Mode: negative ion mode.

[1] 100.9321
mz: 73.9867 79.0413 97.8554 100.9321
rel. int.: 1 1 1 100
Reads as inorganic or metal-containing ion. A better scan would help confirm this. (p = 0.76). Observed at 26.8 min. CE 21.5.

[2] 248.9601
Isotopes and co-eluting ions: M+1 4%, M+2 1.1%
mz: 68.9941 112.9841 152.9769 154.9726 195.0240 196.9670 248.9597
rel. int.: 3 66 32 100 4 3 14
Reads as inorganic or metal-containing ion. (p = 0.80). Observed at 26.8 min. CE 21.5.

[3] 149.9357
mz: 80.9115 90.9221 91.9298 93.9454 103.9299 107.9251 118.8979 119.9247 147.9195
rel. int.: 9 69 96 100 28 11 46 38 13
Reads as inorganic or metal-containing ion. (p = 0.80). Observed at 26.7 min. CE 21.5.

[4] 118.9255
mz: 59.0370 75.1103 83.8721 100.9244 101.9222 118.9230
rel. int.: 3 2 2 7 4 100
Reads as inorganic or metal-containing ion. (p = 0.65) The spectrum may be mixed. Observed at 26.7 min. CE 21.5.

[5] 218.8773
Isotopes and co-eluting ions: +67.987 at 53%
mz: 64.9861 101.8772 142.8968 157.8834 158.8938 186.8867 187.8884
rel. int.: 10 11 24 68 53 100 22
Reads as inorganic or metal-containing ion. (p = 0.80). Observed at 26.7 min. CE 21.5.

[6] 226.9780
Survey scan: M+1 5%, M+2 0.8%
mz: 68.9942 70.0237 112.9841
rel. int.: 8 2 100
Reads as inorganic or metal-containing ion. A better scan would help confirm this. (p = 0.78). Observed at 26.8 min. CE 21.5.

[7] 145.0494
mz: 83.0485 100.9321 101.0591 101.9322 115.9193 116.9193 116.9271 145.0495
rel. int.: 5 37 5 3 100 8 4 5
Reads as inorganic or metal-containing ion. (p = 0.80) The spectrum may be mixed. Observed at 26.7 min. CE 21.5.

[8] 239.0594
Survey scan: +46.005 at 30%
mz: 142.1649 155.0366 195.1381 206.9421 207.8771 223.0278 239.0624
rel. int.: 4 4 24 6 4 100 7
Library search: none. Candidate ion formulas, none certain: C11H12ClN2O2-, score 0.24. Observed at 26.8 min. CE 21.5.

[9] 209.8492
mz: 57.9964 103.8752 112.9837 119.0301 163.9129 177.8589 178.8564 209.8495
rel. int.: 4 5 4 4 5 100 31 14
Reads as inorganic or metal-containing ion. A better scan would help confirm this. (p = 0.78). Observed at 26.7 min. CE 21.5.

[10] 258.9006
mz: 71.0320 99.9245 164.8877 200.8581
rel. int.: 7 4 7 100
Reads as inorganic or metal-containing ion. A better scan would help confirm this. (p = 0.78). Observed at 26.8 min. CE 21.5.

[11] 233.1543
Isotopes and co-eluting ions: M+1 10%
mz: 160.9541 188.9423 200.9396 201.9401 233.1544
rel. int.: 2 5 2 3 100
Reads as inorganic or metal-containing ion. A better scan would help confirm this. (p = 0.78). Observed at 26.7 min. CE 21.5.

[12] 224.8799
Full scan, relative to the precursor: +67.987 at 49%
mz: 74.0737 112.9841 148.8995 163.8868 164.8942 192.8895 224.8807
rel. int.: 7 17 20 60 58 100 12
Reads as inorganic or metal-containing ion. (p = 0.80). Observed at 26.7 min. CE 21.5.

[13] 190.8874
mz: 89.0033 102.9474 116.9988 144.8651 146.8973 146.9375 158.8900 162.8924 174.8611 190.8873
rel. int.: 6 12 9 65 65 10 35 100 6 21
Reads as inorganic or metal-containing ion. (p = 0.80) The spectrum may be mixed. Observed at 26.7 min. CE 21.5.

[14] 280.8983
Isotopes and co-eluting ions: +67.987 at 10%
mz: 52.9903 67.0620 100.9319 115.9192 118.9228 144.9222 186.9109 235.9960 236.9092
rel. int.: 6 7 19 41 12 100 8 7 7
Reads as inorganic or metal-containing ion. (p = 0.80). Observed at 26.7 min. CE 21.5.

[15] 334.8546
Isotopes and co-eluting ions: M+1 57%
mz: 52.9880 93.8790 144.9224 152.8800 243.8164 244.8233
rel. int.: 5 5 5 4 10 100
Reads as inorganic or metal-containing ion. A better scan would help confirm this. (p = 0.78). Observed at 26.7 min. CE 21.5.

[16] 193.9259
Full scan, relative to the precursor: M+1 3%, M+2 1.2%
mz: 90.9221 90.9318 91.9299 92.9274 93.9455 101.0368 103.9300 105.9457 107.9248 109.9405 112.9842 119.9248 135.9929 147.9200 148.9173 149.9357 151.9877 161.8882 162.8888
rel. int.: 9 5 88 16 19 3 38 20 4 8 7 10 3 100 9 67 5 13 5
Reads as inorganic or metal-containing ion. (p = 0.80). Observed at 26.8 min. CE 21.5.

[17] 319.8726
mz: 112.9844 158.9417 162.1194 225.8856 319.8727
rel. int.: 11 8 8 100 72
Reads as inorganic or metal-containing ion. (p = 0.65). Observed at 26.8 min. CE 21.5.

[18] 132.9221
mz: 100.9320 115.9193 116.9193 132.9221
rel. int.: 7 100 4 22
Reads as inorganic or metal-containing ion. A better scan would help confirm this. (p = 0.78). Observed at 26.7 min. CE 21.5.

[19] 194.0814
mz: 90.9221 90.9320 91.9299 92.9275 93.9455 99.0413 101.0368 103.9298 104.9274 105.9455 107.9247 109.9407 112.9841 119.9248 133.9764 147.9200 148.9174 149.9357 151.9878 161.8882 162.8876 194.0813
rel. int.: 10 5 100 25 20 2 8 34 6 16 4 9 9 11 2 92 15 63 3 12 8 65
Reads as inorganic or metal-containing ion. (p = 0.80) The spectrum may be mixed. Observed at 26.7 min. CE 21.5.

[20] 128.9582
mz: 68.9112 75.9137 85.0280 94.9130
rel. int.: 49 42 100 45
Reads as inorganic or metal-containing ion. (p = 0.65) The spectrum may be mixed. Observed at 26.8 min. CE 21.5.

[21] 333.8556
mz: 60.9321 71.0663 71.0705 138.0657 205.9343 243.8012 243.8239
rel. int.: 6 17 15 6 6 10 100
Reads as inorganic or metal-containing ion. (p = 0.80). Observed at 26.8 min. CE 21.5.

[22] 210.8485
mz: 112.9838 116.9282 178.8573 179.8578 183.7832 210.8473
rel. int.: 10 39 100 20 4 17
Reads as inorganic or metal-containing ion. (p = 0.80) The spectrum may be mixed. Observed at 26.7 min. CE 21.5.

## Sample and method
Species: Solanum lycopersicum
Acquired on: Thermo Q Exactive Plus Orbitrap
Study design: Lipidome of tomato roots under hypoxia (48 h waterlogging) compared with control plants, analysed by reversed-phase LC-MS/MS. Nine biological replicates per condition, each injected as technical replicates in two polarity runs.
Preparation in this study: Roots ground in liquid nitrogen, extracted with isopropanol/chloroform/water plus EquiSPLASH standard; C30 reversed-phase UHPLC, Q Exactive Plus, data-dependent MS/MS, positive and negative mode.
Material: roots
Treatment: hypoxia (48 h waterlogging)
Method: C30 reversed phase, negative mode
Extract: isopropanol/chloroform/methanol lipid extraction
Strain: Moneymaker
Project: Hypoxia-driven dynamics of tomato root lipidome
